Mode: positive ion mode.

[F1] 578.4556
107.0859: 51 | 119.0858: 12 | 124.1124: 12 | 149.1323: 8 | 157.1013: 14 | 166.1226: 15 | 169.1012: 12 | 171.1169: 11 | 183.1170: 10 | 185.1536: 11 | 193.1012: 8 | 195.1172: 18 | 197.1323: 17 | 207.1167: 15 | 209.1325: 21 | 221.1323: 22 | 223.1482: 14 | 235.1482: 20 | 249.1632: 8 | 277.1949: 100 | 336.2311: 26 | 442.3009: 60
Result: Small ions: 171.1169 C13H15+, 169.1012 C13H13+, 157.1013 C12H13+, 149.1323 C11H17+, 124.1124 C8H14N+, 119.0858 C9H11+, 107.0859 C8H11+. Eluted at 8.2 min.

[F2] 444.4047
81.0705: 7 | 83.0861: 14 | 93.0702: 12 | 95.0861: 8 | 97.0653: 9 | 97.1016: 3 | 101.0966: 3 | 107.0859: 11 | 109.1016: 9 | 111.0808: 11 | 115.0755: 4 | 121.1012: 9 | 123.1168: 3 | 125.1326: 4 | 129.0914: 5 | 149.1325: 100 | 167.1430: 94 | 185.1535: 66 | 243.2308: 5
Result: Peaks explained: 185.1535 C11H21O2+, 167.1430 C11H19O+, 149.1325 C11H17+. Tentative composition C26H54NO4+. Likely class: Fatty Acyls. Eluted at 8.5 min.

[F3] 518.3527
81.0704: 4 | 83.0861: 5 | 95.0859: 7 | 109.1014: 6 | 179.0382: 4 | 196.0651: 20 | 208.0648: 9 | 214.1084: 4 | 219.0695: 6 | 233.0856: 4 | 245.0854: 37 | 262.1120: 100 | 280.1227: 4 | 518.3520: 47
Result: Small ions: 109.1014 C8H13+, 95.0859 C7H11+, 83.0861 C6H11+. Candidate ion formulas, none certain: C27H52NO6S+, score 0.14. Eluted at 8.5 min.

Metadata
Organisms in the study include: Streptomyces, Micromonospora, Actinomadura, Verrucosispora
Mass spectrometer: Q Exactive
Preparation in this study: Strains grown 7 days in medium A1 at 30 C, broth extracted with EtOAc, dissolved in MeOH at 2 mg/mL; Vanquish UHPLC, Kinetex C18 column, Q Exactive positive mode DDA.
Extract: ethyl acetate
Material: bacterial culture crude extract
Method: Q Exactive, C18, positive mode
Medium: medium A1
Time: 7 days
Strain: PTE-034
Title: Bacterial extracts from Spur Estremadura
